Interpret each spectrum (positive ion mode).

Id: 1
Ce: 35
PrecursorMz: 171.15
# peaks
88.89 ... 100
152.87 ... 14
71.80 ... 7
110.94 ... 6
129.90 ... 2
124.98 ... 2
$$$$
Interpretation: Tentative composition C9H19N2O+. This spectrum alone may not be enough to confirm it. Elutes at 14.6 min.

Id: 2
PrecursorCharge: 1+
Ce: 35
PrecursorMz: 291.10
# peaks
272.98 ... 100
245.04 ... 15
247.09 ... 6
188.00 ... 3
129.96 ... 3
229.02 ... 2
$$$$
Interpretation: Tentative composition C14H15N2O5+. This spectrum alone may not be enough to confirm it. Elutes at 14.6 min.

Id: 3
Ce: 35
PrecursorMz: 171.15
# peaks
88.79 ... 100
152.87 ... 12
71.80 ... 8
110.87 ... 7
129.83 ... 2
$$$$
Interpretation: Tentative composition C9H19N2O+. This spectrum alone may not be enough to confirm it. Elutes at 14.6 min.

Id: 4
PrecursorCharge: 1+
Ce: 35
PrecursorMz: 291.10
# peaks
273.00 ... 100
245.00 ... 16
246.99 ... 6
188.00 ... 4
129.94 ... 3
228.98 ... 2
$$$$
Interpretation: Tentative composition C14H15N2O5+. This spectrum alone may not be enough to confirm it. Elutes at 14.6 min.

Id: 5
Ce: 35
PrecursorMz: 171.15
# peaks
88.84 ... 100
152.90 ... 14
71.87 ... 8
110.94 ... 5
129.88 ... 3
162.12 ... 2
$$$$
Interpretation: Tentative composition C9H19N2O+. This spectrum alone may not be enough to confirm it. Elutes at 14.6 min.

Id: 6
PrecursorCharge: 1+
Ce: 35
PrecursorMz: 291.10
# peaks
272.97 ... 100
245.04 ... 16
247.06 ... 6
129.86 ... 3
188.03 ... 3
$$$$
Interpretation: Tentative composition C14H15N2O5+. This spectrum alone may not be enough to confirm it. Elutes at 14.7 min.

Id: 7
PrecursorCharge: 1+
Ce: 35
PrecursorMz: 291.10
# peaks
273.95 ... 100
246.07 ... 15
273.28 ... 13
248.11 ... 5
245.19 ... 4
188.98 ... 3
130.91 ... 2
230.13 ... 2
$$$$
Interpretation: Tentative composition C14H15N2O5+. This spectrum alone may not be enough to confirm it. Elutes at 14.7 min.

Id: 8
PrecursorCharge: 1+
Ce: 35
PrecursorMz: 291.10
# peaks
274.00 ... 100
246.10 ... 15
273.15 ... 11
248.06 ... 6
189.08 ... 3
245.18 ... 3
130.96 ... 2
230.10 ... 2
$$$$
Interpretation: Tentative composition C14H15N2O5+. This spectrum alone may not be enough to confirm it. Elutes at 14.8 min.

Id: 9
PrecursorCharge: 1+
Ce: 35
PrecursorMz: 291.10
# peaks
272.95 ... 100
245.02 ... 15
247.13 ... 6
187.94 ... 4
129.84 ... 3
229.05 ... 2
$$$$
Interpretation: Tentative composition C14H15N2O5+. This spectrum alone may not be enough to confirm it. Elutes at 14.8 min.

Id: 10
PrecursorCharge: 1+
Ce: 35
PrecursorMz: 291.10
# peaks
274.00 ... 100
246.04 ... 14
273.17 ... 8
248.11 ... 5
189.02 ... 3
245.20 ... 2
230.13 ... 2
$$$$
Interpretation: Tentative composition C14H15N2O5+. This spectrum alone may not be enough to confirm it. Elutes at 14.8 min.

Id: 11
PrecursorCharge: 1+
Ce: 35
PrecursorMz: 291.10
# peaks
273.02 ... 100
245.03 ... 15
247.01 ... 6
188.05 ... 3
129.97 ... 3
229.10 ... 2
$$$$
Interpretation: Tentative composition C14H15N2O5+. This spectrum alone may not be enough to confirm it. Elutes at 14.9 min.

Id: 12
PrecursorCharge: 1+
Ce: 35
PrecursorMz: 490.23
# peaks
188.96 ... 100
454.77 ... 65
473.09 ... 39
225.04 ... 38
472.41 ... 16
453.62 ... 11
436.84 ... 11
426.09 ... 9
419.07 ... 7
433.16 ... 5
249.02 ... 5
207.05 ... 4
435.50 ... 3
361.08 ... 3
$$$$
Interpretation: Tentative composition C22H36NO11+. This spectrum alone may not be enough to confirm it. Elutes at 14.9 min.

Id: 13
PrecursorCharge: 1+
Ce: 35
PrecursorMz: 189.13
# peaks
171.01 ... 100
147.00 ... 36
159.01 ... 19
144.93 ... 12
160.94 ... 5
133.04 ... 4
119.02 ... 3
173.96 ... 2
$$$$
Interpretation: Tentative composition C13H17O+. This spectrum alone may not be enough to confirm it. Elutes at 14.9 min.

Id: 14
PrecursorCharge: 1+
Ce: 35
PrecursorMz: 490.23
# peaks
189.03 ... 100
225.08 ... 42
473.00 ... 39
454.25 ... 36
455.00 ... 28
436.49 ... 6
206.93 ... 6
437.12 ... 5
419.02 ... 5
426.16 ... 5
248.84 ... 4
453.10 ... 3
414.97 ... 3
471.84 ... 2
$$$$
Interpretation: Tentative composition C22H36NO11+. This spectrum alone may not be enough to confirm it. Elutes at 14.9 min.

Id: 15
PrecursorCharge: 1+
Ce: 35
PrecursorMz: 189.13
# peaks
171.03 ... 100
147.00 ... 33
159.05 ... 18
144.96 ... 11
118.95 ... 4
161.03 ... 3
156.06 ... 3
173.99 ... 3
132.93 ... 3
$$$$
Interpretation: Tentative composition C13H17O+. This spectrum alone may not be enough to confirm it. Elutes at 14.9 min.

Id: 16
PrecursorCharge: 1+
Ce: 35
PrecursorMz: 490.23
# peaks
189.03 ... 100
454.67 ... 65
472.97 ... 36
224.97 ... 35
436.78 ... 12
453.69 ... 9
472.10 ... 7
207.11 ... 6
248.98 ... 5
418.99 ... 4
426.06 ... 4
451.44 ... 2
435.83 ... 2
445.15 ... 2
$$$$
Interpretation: Tentative composition C22H36NO11+. This spectrum alone may not be enough to confirm it. Elutes at 14.9 min.

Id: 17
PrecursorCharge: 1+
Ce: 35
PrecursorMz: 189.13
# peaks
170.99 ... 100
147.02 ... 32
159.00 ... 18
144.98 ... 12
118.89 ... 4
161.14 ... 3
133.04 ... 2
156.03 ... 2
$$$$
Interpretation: Tentative composition C13H17O+. This spectrum alone may not be enough to confirm it. Elutes at 15.0 min.

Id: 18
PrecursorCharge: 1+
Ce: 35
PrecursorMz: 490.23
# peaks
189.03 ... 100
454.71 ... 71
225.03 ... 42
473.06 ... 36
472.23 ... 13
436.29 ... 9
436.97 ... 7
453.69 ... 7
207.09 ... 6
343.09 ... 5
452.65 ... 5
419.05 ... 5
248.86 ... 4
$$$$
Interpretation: Tentative composition C22H36NO11+. This spectrum alone may not be enough to confirm it. Elutes at 15.0 min.

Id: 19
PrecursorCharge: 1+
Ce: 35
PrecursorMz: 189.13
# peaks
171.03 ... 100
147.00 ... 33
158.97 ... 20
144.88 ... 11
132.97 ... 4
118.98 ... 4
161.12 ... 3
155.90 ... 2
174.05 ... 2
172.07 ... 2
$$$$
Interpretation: Tentative composition C13H17O+. This spectrum alone may not be enough to confirm it. Elutes at 15.0 min.

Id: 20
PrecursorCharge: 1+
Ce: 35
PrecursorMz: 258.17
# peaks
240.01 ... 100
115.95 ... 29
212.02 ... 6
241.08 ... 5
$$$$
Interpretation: Tentative composition C13H24NO4+. This spectrum alone may not be enough to confirm it. Elutes at 15.0 min.

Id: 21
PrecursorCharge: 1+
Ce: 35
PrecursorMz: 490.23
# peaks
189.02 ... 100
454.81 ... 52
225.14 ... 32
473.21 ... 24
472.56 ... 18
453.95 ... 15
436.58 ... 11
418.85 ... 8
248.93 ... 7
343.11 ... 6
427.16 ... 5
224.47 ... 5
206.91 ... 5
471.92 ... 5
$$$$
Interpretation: Tentative composition C22H36NO11+. This spectrum alone may not be enough to confirm it. Elutes at 15.0 min.

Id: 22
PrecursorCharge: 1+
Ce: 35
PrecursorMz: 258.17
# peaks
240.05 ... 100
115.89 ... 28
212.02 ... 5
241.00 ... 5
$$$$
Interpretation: Tentative composition C13H24NO4+. This spectrum alone may not be enough to confirm it. Elutes at 15.1 min.

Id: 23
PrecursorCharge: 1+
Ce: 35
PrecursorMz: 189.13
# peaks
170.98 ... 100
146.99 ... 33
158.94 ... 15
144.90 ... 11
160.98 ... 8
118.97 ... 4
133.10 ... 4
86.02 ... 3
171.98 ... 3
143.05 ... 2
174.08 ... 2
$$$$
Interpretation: Tentative composition C13H17O+. This spectrum alone may not be enough to confirm it. Elutes at 15.1 min.

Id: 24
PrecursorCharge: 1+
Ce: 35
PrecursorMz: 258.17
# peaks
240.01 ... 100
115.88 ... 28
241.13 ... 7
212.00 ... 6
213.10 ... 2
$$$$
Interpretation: Tentative composition C13H24NO4+. This spectrum alone may not be enough to confirm it. Elutes at 15.1 min.

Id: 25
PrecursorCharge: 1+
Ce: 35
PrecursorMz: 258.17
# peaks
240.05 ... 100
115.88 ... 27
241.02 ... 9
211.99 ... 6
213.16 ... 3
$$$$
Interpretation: Tentative composition C13H24NO4+. This spectrum alone may not be enough to confirm it. Elutes at 15.1 min.

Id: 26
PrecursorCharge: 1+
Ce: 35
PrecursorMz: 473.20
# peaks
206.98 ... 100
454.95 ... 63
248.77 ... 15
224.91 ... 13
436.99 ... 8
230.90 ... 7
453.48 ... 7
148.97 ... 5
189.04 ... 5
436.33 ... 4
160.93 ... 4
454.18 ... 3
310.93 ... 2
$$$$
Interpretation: Tentative composition C22H33O11+. This spectrum alone may not be enough to confirm it. Confidence 0.56. Elutes at 15.1 min.

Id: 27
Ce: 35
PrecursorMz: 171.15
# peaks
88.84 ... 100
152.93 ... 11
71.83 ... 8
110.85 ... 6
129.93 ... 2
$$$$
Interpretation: Tentative composition C9H19N2O+. This spectrum alone may not be enough to confirm it. Elutes at 15.2 min.

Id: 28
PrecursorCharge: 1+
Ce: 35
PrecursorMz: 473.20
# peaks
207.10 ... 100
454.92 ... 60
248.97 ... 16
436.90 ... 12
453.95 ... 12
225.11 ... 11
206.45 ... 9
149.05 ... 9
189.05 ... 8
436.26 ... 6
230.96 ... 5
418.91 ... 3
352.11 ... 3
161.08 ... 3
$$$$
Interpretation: Tentative composition C22H33O11+. This spectrum alone may not be enough to confirm it. Elutes at 15.2 min.

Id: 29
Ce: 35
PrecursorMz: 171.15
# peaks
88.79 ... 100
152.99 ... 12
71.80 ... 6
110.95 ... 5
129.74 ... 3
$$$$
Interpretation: Tentative composition C9H19N2O+. This spectrum alone may not be enough to confirm it. Elutes at 15.2 min.

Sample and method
Study organism: Solanum lycopersicum
Instrument: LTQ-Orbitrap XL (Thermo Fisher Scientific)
Sample metadata: organism: Solanum lycopersicum; dev stage: stage 2 fruit; isolate: KTP001
Dataset: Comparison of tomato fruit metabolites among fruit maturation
